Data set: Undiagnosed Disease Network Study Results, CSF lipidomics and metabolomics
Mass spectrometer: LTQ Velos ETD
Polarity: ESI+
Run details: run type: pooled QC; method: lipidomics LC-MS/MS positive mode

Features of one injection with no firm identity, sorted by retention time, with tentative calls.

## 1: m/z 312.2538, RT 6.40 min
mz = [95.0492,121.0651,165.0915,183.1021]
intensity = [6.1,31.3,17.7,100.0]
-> Tentatively NP-40, CC(C)(C)CC(C)(C)c1ccc(OCCOCCO)cc1 (C18H30O3, [M+NH4]+).
Peak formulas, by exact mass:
  95.0492 C6H7O+
  121.0651 C8H9O+ loss of C10H25NO2
  165.0915 C10H13O2+ loss of C8H21NO
  183.1021 C10H15O3+ loss of C8H19N
Structure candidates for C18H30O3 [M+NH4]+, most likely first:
  NP-40, CC(C)(C)CC(C)(C)c1ccc(OCCOCCO)cc1 50%
  none of these 50%

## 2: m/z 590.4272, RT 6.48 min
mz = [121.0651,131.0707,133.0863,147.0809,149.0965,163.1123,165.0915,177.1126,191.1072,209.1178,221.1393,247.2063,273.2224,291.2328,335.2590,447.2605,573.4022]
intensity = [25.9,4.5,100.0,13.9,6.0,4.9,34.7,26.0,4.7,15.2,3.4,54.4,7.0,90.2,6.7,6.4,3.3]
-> [M+NH4]+ of C31H56O9; a weak lead is CCCCCCCCCc1ccc(OCCOCCOCCOCCOCCOCCOCCOCCO)cc1 or something close to it.
Peak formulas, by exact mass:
  121.0651 C8H9O+
  131.0707 C6H11O3+
  147.0809 C10H11O+
  149.0965 C10H13O+
  163.1123 C11H15O+
  165.0915 C10H13O2+
  191.1072 C12H15O2+
  209.1178 C12H17O3+
  247.2063 C17H27O+
  273.2224 C19H29O+
  291.2328 C19H31O2+
  447.2605 C22H39O9+ loss of C9H21N
Structure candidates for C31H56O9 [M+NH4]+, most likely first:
  CCCCCCCCCc1ccc(OCCOCCOCCOCCOCCOCCOCCOCCO)cc1 32%
  CCCCCCC(C)(C)c1ccc(OCCOCCOCCOCCOCCOCCOCCOCCO)cc1 6%
  CCC(C)CCC(CC)c1ccc(OCCOCCOCCOCCOCCOCCOCCOCCO)cc1 4%
  CCCCC(CCCC)c1ccc(OCCOCCOCCOCCOCCOCCOCCOCCO)cc1 4%
  CCCCCC(C)(CC)c1ccc(OCCOCCOCCOCCOCCOCCOCCOCCO)cc1 3%
  none of these 51%

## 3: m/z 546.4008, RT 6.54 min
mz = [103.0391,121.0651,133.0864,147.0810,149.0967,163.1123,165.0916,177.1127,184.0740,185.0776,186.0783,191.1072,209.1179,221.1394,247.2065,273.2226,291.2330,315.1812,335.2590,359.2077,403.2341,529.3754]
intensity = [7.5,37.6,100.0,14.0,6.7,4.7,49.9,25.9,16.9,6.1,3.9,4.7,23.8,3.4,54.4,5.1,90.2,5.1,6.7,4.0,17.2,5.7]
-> [M+NH4]+ of C29H52O8; a weak lead is CCCCCCCCCc1ccc(OCCOCCOCCOCCOCCOCCOCCO)cc1 or something close to it.
Peak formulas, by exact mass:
  103.0391 C4H7O3+
  121.0651 C8H9O+
  147.0810 C10H11O+
  149.0967 C10H13O+
  163.1123 C11H15O+
  165.0916 C10H13O2+
  184.0740 C9H12O4+•
  191.1072 C12H15O2+
  209.1179 C12H17O3+
  247.2065 C17H27O+
  273.2226 C19H29O+
  291.2330 C19H31O2+
  315.1812 C16H27O6+
  359.2077 C18H31O7+ loss of C11H25NO
  403.2341 C20H35O8+ loss of C9H21N
  529.3754 C29H53O8+ loss of NH3
Structure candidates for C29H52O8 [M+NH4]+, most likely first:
  CCCCCCCCCc1ccc(OCCOCCOCCOCCOCCOCCOCCO)cc1 21%
  CCCCCCC(C)(C)c1ccc(OCCOCCOCCOCCOCCOCCOCCO)cc1 17%
  none of these 62%

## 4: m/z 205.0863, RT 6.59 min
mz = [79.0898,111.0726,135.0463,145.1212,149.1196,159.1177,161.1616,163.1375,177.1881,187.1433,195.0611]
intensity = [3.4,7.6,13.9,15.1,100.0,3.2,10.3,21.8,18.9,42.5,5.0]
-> Ion formula probably C12H13O3+. This scan alone may not settle the call. Much of the strong signal is not assigned to this ion.

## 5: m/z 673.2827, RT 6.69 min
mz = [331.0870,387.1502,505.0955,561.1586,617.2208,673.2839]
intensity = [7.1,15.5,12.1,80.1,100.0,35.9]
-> Neutral losses: C4H8 to 617.2208. Candidate ion formulas, none certain: C30H45N2O15+ (score 0.76, explains 95%); C33H46NaO13+ (score 0.13, explains 95%). If C30H45N2O15+: peaks explained: 617.2208 C26H37N2O15+, 561.1586 C22H29N2O15+, 505.0955 C18H21N2O15+, 387.1502 C14H27O12+.

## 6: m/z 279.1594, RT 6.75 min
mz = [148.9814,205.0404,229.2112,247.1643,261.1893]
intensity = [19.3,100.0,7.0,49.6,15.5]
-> Ion formula C16H23O4+; adduct and structure open. This scan alone may not settle the call. Much of the strong signal is not assigned to this ion.

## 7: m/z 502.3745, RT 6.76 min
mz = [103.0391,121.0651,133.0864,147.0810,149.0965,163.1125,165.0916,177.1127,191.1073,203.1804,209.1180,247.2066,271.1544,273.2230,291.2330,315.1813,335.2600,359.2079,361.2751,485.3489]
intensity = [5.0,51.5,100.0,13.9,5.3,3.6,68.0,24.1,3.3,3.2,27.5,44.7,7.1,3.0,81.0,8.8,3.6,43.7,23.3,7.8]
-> [M+NH4]+ of C27H48O7; a weak lead is CCCCCCCCCc1ccc(OCCOCCOCCOCCOCCOCCO)cc1 or something close to it.
Peak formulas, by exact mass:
  103.0391 C4H7O3+
  121.0651 C8H9O+
  147.0810 C10H11O+
  149.0965 C10H13O+
  165.0916 C10H13O2+
  209.1180 C12H17O3+
  247.2066 C17H27O+
  271.1544 C14H23O5+
  315.1813 C16H27O6+ loss of C11H25NO
  359.2079 C18H31O7+ loss of C9H21N
  485.3489 C27H49O7+ loss of NH3
Structure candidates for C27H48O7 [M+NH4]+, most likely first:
  CCCCCCCCCc1ccc(OCCOCCOCCOCCOCCOCCO)cc1 37%
  CCCCCCC(C)(C)c1ccc(OCCOCCOCCOCCOCCOCCO)cc1 29%
  CCC(C)CCC(CC)c1ccc(OCCOCCOCCOCCOCCOCCO)cc1 4%
  none of these 30%

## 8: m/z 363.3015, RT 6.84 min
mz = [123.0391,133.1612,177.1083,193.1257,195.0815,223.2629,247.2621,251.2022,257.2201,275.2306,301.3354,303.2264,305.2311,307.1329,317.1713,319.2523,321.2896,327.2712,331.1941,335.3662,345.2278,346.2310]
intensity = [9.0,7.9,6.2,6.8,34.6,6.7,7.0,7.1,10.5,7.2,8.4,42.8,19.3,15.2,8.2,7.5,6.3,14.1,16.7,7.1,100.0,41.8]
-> Ion formula probably C22H39N2O2+. This scan alone may not settle the call. Much of the strong signal is not assigned to this ion.

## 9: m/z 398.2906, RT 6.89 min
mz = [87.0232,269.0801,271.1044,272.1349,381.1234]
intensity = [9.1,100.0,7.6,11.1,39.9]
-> Ion formula C22H40NO5+; adduct and structure open. This scan alone may not settle the call. Much of the strong signal is not assigned to this ion.

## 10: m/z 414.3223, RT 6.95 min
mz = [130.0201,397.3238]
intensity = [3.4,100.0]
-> Ion formula probably C23H44NO5+. This scan alone may not settle the call. Much of the strong signal is not assigned to this ion.

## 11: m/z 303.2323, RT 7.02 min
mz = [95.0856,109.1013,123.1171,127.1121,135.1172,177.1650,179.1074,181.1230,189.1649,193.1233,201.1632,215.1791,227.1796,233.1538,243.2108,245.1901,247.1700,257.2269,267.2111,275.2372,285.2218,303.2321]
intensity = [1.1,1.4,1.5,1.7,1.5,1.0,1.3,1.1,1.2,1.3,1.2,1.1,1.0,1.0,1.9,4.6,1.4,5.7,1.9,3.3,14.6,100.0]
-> Ion formula C20H31O2+; adduct and structure open. This scan alone may not settle the call.
Peak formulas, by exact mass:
  95.0856 C7H11+
  109.1013 C8H13+ loss of C12H18O2
  123.1171 C9H15+ loss of C11H16O2
  127.1121 C8H15O+ loss of C12H16O
  135.1172 C10H15+ loss of C10H16O2
  177.1650 C13H21+ loss of C7H10O2
  179.1074 C11H15O2+ loss of C9H16
  181.1230 C11H17O2+ loss of C9H14
  189.1649 C14H21+ loss of C6H10O2
  193.1233 C12H17O2+ loss of C8H14
  215.1791 C16H23+ loss of C4H8O2
  227.1796 C17H23+ loss of C3H8O2
  233.1538 C15H21O2+ loss of C5H10
  243.2108 C18H27+ loss of C2H4O2
  245.1901 C17H25O+ loss of C3H6O
  247.1700 C16H23O2+ loss of C4H8
  257.2269 C19H29+ loss of CH2O2
  267.2111 C20H27+ loss of 2 H2O
  275.2372 C19H31O+ loss of CO
  285.2218 C20H29O+ loss of H2O
  303.2321 C20H31O2+ (precursor)

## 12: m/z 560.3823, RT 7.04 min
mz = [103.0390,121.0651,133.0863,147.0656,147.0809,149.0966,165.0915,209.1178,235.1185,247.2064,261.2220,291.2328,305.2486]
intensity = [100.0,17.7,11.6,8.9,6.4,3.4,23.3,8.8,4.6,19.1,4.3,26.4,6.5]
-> [M+NH4]+ of C29H50O9; a weak lead is CCCCCCCCCc1ccc(OCCOCCOCCOCCOCCOCCOCC(=O)O)cc1 or something close to it.
Peak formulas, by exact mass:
  103.0390 C4H7O3+
  121.0651 C8H9O+
  133.0863 C6H13O3+
  147.0656 C6H11O4+
  147.0809 C10H11O+
  165.0915 C10H13O2+
  209.1178 C12H17O3+
  235.1185 C10H19O6+
  247.2064 C17H27O+
  261.2220 C18H29O+
  291.2328 C19H31O2+
  305.2486 C20H33O2+
Structure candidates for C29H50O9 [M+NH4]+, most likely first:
  CCCCCCCCCc1ccc(OCCOCCOCCOCCOCCOCCOCC(=O)O)cc1 20%
  CCC(C)CCC(CC)c1ccc(OCCOCCOCCOCCOCCOCCOCC(=O)O)cc1 6%
  none of these 74%

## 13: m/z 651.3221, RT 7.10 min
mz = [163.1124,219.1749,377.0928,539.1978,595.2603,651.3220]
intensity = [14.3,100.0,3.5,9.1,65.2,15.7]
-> Neutral losses: C4H8 to 595.2603. Candidate ion formulas, none certain: C30H51O15+ (score 0.53, explains 100%). The first would be C30H50O15 as [M+H]+. If C30H51O15+: assigned ions: 595.2603 C26H43O15+, 539.1978 C22H35O15+, 219.1749 C15H23O+, 163.1124 C11H15O+.

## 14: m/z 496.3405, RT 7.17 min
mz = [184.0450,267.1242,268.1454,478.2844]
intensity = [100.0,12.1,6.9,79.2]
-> Ion formula probably C24H51NO7P+.

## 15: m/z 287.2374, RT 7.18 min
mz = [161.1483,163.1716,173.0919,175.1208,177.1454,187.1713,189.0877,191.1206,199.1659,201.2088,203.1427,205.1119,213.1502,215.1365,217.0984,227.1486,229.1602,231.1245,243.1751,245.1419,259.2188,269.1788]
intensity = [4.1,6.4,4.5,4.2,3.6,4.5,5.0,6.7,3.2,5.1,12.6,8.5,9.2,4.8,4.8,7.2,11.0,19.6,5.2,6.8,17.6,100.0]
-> Ion formula probably C20H31O+. Much of the strong signal is not assigned to this ion.
